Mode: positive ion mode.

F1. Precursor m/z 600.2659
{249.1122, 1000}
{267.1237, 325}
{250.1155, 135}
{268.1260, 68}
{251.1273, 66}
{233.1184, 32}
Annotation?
Tentatively Lyoniresinol 9'-glucoside, COc1cc(C2c3c(cc(OC)c(O)c3OC)CC(CO)C2COC2OC(CO)C(O)C(O)C2O)cc(OC)c1O or a related isomer (C28H38O13, [M+NH4]+). (p = 0.57). RT = 2.7 min.
Fragment ions: 249.1122: C14H17O4+; 251.1273: C14H19O4+; 267.1237: C14H19O5+
Ranked candidates for C28H38O13 [M+NH4]+: 0.57 Lyoniresinol 9'-glucoside, COc1cc(C2c3c(cc(OC)c(O)c3OC)CC(CO)C2COC2OC(CO)C(O)C(O)C2O)cc(OC)c1O; 0.17 Lyoniresinol 9-glucoside, COc1cc(C2c3c(cc(OC)c(O)c3OC)CC(COC3OC(CO)C(O)C(O)C3O)C2CO)cc(OC)c1O; 0.26 not listed

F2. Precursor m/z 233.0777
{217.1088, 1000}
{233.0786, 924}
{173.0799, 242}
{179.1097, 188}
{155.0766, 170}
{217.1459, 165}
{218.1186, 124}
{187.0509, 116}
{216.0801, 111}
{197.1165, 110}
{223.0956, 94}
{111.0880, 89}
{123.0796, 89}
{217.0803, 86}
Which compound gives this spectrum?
Best ion formula, uncertain: C11H14NaO4+. This scan alone may not settle the call. Some main peaks are unassigned, so the spectrum may be mixed. RT = 2.9 min

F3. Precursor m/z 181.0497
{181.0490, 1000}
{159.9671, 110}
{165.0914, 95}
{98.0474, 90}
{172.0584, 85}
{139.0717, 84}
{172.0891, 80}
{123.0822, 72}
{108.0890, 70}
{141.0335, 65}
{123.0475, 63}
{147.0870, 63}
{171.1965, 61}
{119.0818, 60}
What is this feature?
Best ion formula, uncertain: C9H9O4+. The call may need more than this one scan. RT = 2.9 min

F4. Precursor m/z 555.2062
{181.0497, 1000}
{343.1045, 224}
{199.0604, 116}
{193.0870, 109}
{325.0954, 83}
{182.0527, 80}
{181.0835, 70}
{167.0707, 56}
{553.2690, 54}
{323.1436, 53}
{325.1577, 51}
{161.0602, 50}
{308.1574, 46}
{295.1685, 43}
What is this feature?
Best ion formula, uncertain: C26H35O13+. (p = 0.62). RT = 3.1 min.
Fragment ions: 161.0602: C10H9O2+; 167.0707: C9H11O3+; 181.0497: C9H9O4+; 193.0870: C11H13O3+; 199.0604: C9H11O5+; 295.1685: C20H23O2+; 325.1577: C24H21O+; 343.1045: C15H19O9+

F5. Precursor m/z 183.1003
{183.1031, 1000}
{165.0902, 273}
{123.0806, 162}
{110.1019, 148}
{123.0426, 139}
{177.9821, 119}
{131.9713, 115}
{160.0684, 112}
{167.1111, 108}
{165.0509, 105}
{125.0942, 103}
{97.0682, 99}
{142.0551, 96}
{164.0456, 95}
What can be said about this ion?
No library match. Formula: undetermined. Neutral losses: H2O to 165.0902. RT = 2.9 min

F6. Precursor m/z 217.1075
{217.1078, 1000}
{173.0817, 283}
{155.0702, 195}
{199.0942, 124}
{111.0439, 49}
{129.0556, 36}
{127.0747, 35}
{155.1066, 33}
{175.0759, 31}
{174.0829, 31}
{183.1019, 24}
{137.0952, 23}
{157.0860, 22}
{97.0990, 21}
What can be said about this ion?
Best ion formula, uncertain: C10H17O5+. (p = 0.63). RT = 2.7 min.
Fragment ions: 111.0439: C6H7O2+; 127.0747: C7H11O2+ (loss of C3H6O3); 129.0556: C6H9O3+ (loss of C4H8O2); 137.0952: C9H13O+ (loss of CH4O4); 155.0702: C8H11O3+ (loss of C2H6O2); 155.1066: C9H15O2+ (loss of CH2O3); 157.0860: C8H13O3+ (loss of C2H4O2); 173.0817: C8H13O4+ (loss of C2H4O); 217.1078: C10H17O5+ (precursor)

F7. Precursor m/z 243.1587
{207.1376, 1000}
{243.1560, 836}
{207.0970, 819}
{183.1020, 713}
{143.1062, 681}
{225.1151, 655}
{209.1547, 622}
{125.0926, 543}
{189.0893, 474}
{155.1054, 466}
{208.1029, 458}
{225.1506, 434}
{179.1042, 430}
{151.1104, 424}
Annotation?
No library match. Formula: undetermined. Neutral losses: 2 H2O to 207.1376. RT = 2.9 min

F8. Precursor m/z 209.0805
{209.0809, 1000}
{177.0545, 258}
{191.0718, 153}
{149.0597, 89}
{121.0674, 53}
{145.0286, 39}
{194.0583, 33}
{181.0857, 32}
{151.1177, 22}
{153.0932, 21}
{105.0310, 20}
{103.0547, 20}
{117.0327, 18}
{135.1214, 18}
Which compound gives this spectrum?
C11H13O4+; most likely C11H12O4 as [M+H]+. No structure assigned. (p = 0.89). RT = 3.2 min.
Fragment ions: 103.0547: C8H7+; 117.0327: C8H5O+ (loss of C3H8O3); 145.0286: C9H5O2+ (loss of C2H8O2); 149.0597: C9H9O2+ (loss of C2H4O2); 177.0545: C10H9O3+ (loss of CH4O); 181.0857: C10H13O3+ (loss of CO); 194.0583: C10H10O4+•; 209.0809: C11H13O4+ (precursor)
Ranked candidates for C11H12O4 [M+H]+: 0.33 Sinapaldehyde, COc1cc(C=CC=O)cc(OC)c1O; 0.04 Methyl ferulate, COC(=O)C=Cc1ccc(O)c(OC)c1; 0.63 not listed

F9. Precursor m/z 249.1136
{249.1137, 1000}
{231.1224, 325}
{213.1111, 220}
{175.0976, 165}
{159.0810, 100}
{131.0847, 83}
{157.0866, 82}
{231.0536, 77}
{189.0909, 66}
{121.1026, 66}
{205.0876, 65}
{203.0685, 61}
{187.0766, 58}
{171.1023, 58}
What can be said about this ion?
Best ion formula, uncertain: C14H17O4+. This scan alone may not settle the call. RT = 2.7 min

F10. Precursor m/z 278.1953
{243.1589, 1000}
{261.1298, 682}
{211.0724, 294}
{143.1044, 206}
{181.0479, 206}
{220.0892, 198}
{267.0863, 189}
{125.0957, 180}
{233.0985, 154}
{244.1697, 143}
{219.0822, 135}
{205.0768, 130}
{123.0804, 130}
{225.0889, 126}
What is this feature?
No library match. Formula: undetermined. Neutral losses: H2O + NH3 to 243.1589. RT = 2.9 min

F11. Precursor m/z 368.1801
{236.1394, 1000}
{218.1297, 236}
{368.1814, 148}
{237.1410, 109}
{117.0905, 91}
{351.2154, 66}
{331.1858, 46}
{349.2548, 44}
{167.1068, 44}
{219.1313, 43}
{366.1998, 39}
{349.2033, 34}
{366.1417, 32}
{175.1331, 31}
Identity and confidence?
C17H26N3O6+; most likely C17H25N3O6 as [M+H]+. No structure assigned. This scan alone may not settle the call. (p = 0.85). RT = 3.0 min.
Fragment ions: 117.0905: C6H13O2+; 167.1068: C10H15O2+; 236.1394: C12H18N3O2+; 368.1814: C17H26N3O6+ (precursor)
Ranked candidates for C17H25N3O6 [M+H]+: 0.12 CCCCCC(O)c1cnc2ccn(C3OC(CO)C(O)C3O)c(=O)n12 (in silico); 0.88 not listed

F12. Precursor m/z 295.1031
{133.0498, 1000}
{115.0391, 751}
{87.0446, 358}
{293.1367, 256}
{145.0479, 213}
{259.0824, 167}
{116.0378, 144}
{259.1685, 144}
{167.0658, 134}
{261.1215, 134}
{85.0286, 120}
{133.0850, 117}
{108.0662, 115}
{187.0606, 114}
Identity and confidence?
The ion is C11H19O9+. This scan alone may not settle the call. (p = 0.92). RT = 2.6 min.
Fragment ions: 85.0286: C4H5O2+; 87.0446: C4H7O2+; 115.0391: C5H7O3+; 133.0498: C5H9O4+; 133.0850: C6H13O3+; 187.0606: C8H11O5+; 259.0824: C11H15O7+ (loss of 2 H2O)

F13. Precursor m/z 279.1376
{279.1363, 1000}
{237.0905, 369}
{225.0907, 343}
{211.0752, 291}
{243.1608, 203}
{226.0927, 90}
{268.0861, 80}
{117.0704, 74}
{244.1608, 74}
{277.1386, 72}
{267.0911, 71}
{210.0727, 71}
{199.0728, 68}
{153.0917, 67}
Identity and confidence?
Best ion formula, uncertain: C19H19O2+. RT = 2.9 min

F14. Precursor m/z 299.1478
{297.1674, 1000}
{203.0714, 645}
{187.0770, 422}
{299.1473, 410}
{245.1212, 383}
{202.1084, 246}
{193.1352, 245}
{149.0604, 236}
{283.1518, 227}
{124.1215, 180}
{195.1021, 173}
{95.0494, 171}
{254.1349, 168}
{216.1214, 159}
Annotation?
The ion is C15H23O6+. This scan alone may not settle the call. RT = 2.7 min

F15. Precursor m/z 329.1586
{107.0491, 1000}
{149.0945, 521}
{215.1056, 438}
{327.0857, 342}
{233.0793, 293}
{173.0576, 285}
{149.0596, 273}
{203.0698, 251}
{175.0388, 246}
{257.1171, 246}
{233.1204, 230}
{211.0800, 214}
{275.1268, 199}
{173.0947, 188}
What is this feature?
Best ion formula, uncertain: C16H25O7+. (p = 0.69). RT = 2.6 min.
Fragment ions: 107.0491: C7H7O+; 149.0596: C9H9O2+; 173.0947: C12H13O+; 175.0388: C10H7O3+; 211.0800: C7H15O7+; 215.1056: C14H15O2+; 233.0793: C13H13O4+ (loss of C3H12O3); 257.1171: C16H17O3+ (loss of H8O4); 275.1268: C16H19O4+ (loss of 3 H2O)
Ranked candidates for C16H24O7 [M+H]+: 0.24 Rhododendrin, CC(CCc1ccc(O)cc1)OC1OC(CO)C(O)C(O)C1O; 0.03 CC(CCc1ccc(O)cc1)OC1C(CO)OC(O)C(O)C1O; 0.73 not listed

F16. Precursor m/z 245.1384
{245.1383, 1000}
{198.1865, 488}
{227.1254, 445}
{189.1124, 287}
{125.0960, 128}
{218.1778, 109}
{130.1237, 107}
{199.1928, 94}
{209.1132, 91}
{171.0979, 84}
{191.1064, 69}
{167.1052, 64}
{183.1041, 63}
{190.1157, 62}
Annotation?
The ion is C12H21O5+. This scan alone may not settle the call. RT = 3.1 min

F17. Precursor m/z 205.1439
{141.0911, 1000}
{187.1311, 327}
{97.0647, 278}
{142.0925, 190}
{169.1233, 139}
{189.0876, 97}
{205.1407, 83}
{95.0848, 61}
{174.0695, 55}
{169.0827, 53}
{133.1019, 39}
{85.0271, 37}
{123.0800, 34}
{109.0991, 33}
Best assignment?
C10H21O4+; most likely C10H20O4 as [M+H]+. No structure assigned. This scan alone may not settle the call. (p = 0.92). RT = 2.8 min.
Fragment ions: 95.0848: C7H11+; 97.0647: C6H9O+; 141.0911: C8H13O2+ (loss of C2H8O2); 169.1233: C10H17O2+ (loss of 2 H2O)

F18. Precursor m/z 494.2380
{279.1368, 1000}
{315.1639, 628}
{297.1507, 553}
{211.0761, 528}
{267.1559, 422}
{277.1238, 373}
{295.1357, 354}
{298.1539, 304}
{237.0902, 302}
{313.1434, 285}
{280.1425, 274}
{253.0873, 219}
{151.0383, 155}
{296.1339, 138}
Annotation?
Best ion formula, uncertain: C25H36NO9+. (p = 0.82). RT = 2.9 min.
Fragment ions: 151.0383: C8H7O3+; 211.0761: C14H11O2+; 237.0902: C16H13O2+; 253.0873: C16H13O3+; 296.1339: C11H22NO8+; 297.1507: C22H19N+•; 298.1539: C19H22O3+•; 313.1434: C19H21O4+; 315.1639: C12H27O9+

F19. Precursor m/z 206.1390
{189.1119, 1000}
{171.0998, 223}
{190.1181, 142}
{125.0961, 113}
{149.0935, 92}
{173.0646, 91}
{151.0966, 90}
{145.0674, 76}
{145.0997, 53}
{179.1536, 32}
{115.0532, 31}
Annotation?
The ion is C9H20NO4+. This scan alone may not settle the call. (p = 0.95). RT = 3.2 min.
Fragment ions: 125.0961: C8H13O+ (loss of CH7NO3); 151.0966: C6H15O4+ (loss of C3H5N); 189.1119: C9H17O4+ (loss of NH3)

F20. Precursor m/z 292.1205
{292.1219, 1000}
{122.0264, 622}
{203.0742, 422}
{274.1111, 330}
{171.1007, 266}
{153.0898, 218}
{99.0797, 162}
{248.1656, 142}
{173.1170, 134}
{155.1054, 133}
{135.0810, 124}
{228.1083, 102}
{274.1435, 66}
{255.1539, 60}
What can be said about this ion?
C12H22NO5S+; most likely C12H21NO5S as [M+H]+. No structure assigned. (p = 0.77). RT = 2.9 min.
Fragment ions: 99.0797: C6H11O+; 122.0264: C3H8NO2S+; 135.0810: C9H11O+; 153.0898: C9H13O2+; 155.1054: C9H15O2+; 171.1007: C9H15O3+; 173.1170: C9H17O3+; 203.0742: C9H15O3S+ (loss of C3H7NO2); 274.1111: C12H20NO4S+ (loss of H2O); 292.1219: C12H22NO5S+ (precursor)
Ranked candidates for C12H21NO5S [M+H]+: 0.05 O=C(O)CCCCCCCC(=O)NC(CS)C(=O)O (in silico); 0.03 O=C(O)C1CCC(O)(CN2CCS(=O)(=O)CC2)CC1; 0.03 CCCCCC(=O)CC(SCC(N)C(=O)O)C(=O)O (in silico); 0.89 not listed

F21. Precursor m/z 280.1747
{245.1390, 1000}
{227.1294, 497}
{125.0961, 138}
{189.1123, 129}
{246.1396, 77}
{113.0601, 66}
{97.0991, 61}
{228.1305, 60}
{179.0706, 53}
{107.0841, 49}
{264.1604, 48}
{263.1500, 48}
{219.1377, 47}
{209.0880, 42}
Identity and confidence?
C12H26NO6+; most likely C12H22O6 as [M+NH4]+. No structure assigned. This scan alone may not settle the call. (p = 0.90). RT = 3.1 min.
Fragment ions: 107.0841: C8H11+; 113.0601: C6H9O2+; 125.0961: C8H13O+; 189.1123: C9H17O4+ (loss of C3H9NO2); 245.1390: C12H21O5+ (loss of H2O + NH3); 263.1500: C12H23O6+ (loss of NH3)

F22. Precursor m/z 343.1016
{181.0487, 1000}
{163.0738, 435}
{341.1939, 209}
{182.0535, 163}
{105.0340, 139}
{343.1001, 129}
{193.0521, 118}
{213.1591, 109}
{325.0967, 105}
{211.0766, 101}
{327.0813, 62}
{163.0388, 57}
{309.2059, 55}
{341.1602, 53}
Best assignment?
C15H19O9+; most likely C15H18O9 as [M+H]+. No structure assigned. (p = 0.75). RT = 2.9 min.
Fragment ions: 105.0340: C7H5O+; 163.0388: C9H7O3+; 181.0487: C9H9O4+; 211.0766: C14H11O2+; 343.1001: C15H19O9+ (precursor)

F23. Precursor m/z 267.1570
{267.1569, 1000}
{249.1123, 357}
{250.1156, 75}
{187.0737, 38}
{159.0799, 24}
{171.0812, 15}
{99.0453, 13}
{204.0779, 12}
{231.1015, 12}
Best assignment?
Best ion formula, uncertain: C15H23O4+. This scan alone may not settle the call. RT = 3.0 min

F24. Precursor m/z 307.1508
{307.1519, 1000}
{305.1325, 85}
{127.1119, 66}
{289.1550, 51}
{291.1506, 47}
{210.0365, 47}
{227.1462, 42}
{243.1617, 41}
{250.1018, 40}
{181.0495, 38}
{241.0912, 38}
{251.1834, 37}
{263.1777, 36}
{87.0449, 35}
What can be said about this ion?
Best ion formula, uncertain: C15H24NaO5+. This scan alone may not settle the call. RT = 2.9 min

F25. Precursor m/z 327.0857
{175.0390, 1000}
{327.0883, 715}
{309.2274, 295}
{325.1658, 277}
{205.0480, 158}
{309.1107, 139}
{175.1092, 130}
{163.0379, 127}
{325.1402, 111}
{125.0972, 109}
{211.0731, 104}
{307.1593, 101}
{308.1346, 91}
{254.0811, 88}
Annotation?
Best ion formula, uncertain: C18H15O6+. (p = 0.82). RT = 2.8 min.
Fragment ions: 163.0379: C9H7O3+; 175.0390: C10H7O3+; 205.0480: C11H9O4+; 327.0883: C18H15O6+ (precursor)

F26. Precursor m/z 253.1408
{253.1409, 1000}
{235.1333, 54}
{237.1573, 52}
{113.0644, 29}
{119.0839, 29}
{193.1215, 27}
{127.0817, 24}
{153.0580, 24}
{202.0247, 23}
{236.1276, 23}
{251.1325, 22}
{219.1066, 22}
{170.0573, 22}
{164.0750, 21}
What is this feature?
Best ion formula, uncertain: C12H22NaO4+. RT = 3.2 min

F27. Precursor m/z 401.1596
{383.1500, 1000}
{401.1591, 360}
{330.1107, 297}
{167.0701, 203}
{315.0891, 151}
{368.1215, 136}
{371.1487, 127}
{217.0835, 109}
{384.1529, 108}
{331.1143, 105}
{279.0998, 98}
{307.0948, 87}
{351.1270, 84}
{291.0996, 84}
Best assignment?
[M+H-H2O]+ of C22H26O8; best candidate, uncertain: syringaresinol, COc1cc(C2OCC3C(c4cc(OC)c(O)c(OC)c4)OCC23)cc(OC)c1O. (p = 0.55). RT = 3.2 min.
Fragment ions: 167.0701: C9H11O3+; 279.0998: C18H15O3+; 291.0996: C19H15O3+; 307.0948: C19H15O4+ (loss of C3H10O3); 330.1107: C18H18O6+•; 371.1487: C21H23O6+ (loss of CH2O); 383.1500: C22H23O6+ (loss of H2O); 401.1591: C22H25O7+ (precursor)
Ranked candidates for C22H26O8 [M+H-H2O]+: 0.55 syringaresinol, COc1cc(C2OCC3C(c4cc(OC)c(O)c(OC)c4)OCC23)cc(OC)c1O; 0.45 not listed

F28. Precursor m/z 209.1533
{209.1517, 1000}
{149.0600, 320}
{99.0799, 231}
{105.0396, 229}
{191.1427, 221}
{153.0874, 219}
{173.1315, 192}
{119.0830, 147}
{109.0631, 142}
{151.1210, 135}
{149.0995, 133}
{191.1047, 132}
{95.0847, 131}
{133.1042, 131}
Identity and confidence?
The ion is C13H21O2+. RT = 2.7 min

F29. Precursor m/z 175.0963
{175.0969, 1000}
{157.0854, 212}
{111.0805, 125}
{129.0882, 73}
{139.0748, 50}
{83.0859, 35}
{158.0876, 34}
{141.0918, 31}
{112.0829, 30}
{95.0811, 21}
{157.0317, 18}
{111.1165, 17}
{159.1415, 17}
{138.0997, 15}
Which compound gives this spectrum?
Likely Suberic acid, O=C(O)CCCCCCC(=O)O (C8H14O4, [M+H]+). Class: Fatty Acyls. This scan alone may not settle the call. (p = 0.73). RT = 2.7 min.
Fragment ions: 83.0859: C6H11+ (loss of C2H4O4); 111.0805: C7H11O+ (loss of CH2O2 + H2O); 139.0748: C8H11O2+ (loss of 2 H2O); 157.0854: C8H13O3+ (loss of H2O); 175.0969: C8H15O4+ (precursor)
Ranked candidates for C8H14O4 [M+H]+: 0.73 Suberic acid, O=C(O)CCCCCCC(=O)O; 0.27 not listed

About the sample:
Species named by the depositors: Homo sapiens
MS platform: maXis
Preparation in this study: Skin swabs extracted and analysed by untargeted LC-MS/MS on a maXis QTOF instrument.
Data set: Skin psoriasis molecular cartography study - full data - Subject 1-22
